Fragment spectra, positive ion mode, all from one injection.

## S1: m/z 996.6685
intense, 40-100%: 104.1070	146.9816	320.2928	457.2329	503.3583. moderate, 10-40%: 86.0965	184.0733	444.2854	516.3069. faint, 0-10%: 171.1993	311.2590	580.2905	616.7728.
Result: By mass alone: 104.1070 C5H14NO+, 86.0965 C5H12N+. tR 275 s.

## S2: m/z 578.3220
intense, 40-100%: 86.0965 [C5H12N+]	104.1070 [C5H14NO+]	146.9818 [C2H5NaO4P+]	184.0736	519.2491 [C26H41NaO7P+]. moderate, 10-40%: 373.2734	395.2579	578.3206 [C29H50NNaO7P+ (precursor)]. faint, 0-10%: 81.0700 [C6H9+]	91.0541 [C7H7+]	91.1148	93.0699 [C7H9+]	107.0854 [C8H11+]	121.1020 [C9H13+]	131.0855 [C10H11+]	166.9111	205.0798	490.7943.
Result: Tentatively the lipid LPC 21:5 (C29H50NO7P, [M+Na]+). tR 278 s.

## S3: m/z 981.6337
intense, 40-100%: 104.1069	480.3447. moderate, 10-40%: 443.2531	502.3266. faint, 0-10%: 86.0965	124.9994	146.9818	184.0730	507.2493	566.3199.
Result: By mass alone: 104.1069 C5H14NO+, 86.0965 C5H12N+. tR 280 s.

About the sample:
Organism or sample type: Tunicata
Mass spectrometer: 6545 Q-TOF LC/MS
Preparation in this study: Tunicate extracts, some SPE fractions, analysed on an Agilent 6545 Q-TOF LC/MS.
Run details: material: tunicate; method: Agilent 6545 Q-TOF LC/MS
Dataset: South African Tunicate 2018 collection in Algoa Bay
Keywords: tunicate, Didemnum, lissoclinum, Proteobacteria, Natural Product, South African
Repository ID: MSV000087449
